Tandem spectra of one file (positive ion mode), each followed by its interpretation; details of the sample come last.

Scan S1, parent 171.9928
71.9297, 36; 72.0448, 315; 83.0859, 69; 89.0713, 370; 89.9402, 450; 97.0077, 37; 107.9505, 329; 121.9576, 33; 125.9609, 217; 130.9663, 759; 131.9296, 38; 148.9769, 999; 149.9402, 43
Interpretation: Reads as inorganic or metal-containing ion. RT 193 s.

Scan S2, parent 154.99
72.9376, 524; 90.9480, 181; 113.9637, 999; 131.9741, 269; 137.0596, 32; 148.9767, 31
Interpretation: Reads as inorganic or metal-containing ion. RT 191 s.

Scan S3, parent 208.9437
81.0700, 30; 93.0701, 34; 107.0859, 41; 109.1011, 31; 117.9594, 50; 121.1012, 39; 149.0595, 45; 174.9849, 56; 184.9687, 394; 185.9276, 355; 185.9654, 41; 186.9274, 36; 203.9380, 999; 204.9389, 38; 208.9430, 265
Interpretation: Reads as inorganic or metal-containing ion. RT 194 s.

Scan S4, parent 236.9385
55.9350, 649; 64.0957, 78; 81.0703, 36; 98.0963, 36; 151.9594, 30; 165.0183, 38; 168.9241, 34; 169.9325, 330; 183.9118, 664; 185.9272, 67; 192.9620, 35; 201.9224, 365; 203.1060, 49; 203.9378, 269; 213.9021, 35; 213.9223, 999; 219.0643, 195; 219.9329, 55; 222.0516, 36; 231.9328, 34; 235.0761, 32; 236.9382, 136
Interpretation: Reads as inorganic or metal-containing ion. RT 192 s.

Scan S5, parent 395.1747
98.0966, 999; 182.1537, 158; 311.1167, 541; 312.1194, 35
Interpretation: Low-mass fragments fit 98.0966 C6H12N+. No formula scored well. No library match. RT 193 s.

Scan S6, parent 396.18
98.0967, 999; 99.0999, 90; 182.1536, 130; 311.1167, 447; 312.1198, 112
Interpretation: Low-mass fragments fit 98.0967 C6H12N+. No formula scored well. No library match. RT 191 s.

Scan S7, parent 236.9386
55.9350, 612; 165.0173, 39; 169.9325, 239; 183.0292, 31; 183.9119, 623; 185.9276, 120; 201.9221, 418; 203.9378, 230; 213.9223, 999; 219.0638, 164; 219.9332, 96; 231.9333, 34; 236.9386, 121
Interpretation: Reads as inorganic or metal-containing ion. RT 195 s.

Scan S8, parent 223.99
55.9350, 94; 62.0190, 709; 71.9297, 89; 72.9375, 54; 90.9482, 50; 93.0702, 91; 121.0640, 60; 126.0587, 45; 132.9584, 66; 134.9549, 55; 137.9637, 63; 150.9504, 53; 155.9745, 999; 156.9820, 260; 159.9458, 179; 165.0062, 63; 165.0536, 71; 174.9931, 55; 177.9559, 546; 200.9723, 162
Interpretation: Reads as inorganic or metal-containing ion. RT 192 s.

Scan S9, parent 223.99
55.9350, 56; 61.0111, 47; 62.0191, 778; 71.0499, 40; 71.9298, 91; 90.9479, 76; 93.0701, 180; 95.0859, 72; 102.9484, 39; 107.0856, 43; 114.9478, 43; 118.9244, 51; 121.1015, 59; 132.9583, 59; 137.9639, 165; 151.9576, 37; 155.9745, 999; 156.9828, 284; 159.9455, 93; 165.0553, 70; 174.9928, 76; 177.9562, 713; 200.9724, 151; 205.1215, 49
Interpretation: Reads as inorganic or metal-containing ion. RT 196 s.

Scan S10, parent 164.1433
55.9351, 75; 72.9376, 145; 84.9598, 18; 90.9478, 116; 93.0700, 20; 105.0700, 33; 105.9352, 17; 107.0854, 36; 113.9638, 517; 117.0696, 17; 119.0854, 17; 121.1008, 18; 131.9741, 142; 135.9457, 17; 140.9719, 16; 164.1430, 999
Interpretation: Low-mass fragments fit 107.0854 C8H11+, 105.0700 C8H9+. No formula scored well. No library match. RT 197 s.

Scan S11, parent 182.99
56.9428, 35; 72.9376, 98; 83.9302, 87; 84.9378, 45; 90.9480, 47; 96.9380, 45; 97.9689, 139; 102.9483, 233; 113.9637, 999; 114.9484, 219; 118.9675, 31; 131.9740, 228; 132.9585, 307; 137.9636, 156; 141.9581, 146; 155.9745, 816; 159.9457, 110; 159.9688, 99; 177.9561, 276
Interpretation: Reads as inorganic or metal-containing ion. RT 194 s.

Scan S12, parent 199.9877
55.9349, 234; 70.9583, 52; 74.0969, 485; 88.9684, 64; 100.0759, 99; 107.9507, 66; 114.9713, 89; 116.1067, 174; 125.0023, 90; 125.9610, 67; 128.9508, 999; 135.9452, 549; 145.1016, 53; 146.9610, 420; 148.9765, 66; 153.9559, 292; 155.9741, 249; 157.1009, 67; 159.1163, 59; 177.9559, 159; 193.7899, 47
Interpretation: Probably not a sample metabolite as such: iron adduct ion, FeC5H8N2O3+. RT 194 s.

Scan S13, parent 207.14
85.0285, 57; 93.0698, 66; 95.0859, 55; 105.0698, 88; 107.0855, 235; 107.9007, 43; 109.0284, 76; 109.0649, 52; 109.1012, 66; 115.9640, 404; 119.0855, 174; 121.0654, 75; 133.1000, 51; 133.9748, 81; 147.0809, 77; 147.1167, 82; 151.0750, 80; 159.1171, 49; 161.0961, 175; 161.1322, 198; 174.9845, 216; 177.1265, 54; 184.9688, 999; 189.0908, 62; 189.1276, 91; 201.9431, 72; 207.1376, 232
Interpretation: Low-mass fragments fit 121.0654 C8H9O+, 109.0649 C7H9O+, 95.0859 C7H11+, 85.0285 C4H5O2+. No formula scored well. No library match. RT 194 s.

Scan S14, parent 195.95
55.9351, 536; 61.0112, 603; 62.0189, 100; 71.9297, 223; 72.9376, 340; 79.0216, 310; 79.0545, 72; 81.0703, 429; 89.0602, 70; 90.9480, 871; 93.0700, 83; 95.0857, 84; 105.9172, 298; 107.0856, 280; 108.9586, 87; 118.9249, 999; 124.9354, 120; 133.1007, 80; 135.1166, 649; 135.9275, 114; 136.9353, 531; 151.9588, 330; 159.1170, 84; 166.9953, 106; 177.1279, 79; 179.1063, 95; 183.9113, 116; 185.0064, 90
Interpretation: Probably not a sample metabolite as such: iron adduct ion, FeC4H4N4S+. A better scan would help confirm this. RT 194 s.

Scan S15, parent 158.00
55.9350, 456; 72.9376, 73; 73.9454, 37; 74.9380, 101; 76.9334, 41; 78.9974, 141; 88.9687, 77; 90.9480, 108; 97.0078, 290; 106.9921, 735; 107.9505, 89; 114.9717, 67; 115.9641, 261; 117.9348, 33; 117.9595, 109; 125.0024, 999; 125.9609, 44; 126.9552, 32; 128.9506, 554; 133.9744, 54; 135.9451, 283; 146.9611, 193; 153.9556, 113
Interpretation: Reads as inorganic or metal-containing ion. RT 196 s.

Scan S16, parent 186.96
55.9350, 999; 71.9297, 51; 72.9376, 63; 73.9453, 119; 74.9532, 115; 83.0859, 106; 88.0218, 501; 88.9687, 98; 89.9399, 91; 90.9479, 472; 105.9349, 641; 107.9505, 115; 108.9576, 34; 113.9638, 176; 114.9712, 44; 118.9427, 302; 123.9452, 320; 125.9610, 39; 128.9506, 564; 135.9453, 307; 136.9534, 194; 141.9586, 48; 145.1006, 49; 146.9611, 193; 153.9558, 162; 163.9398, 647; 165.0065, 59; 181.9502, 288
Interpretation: Reads as inorganic or metal-containing ion. RT 194 s.

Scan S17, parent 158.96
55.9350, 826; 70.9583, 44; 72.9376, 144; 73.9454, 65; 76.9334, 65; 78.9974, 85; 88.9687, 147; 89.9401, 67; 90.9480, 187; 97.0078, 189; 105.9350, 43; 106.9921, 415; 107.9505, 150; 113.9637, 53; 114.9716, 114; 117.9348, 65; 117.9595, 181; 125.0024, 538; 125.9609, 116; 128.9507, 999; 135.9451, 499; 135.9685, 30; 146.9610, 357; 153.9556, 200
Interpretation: Reads as inorganic or metal-containing ion. RT 194 s.

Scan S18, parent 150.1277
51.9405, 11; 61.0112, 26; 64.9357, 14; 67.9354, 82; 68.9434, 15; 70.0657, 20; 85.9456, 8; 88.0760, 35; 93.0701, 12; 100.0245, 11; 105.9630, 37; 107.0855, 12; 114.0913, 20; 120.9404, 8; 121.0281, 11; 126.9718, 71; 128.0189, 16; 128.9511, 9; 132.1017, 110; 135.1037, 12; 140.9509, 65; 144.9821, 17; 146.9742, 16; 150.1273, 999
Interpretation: Low-mass fragments fit 107.0855 C8H11+, 93.0701 C7H9+, 70.0657 C4H8N+. No formula scored well. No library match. RT 192 s.

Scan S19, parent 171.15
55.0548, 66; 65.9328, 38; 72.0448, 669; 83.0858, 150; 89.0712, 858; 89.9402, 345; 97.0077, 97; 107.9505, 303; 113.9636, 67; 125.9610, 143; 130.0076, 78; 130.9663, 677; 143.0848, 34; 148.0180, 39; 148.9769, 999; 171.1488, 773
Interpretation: Low-mass fragments fit 89.0712 C3H9N2O+, 83.0858 C6H11+, 72.0448 C3H6NO+. No formula scored well. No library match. RT 195 s.

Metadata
Sample origin: Euphorbiaceae
Acquired on: Q-Exactive Plus
Preparation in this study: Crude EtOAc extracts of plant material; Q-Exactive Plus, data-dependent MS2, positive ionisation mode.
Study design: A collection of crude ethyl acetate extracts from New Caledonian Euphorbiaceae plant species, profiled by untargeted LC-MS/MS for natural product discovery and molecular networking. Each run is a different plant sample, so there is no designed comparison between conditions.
Extract: ethyl acetate
Material: plant crude extract
Setting: New Caledonia
Method: Q-Exactive Plus, ddMS2, positive mode
Dataset: New Caledonian Euphorbiaceae part1
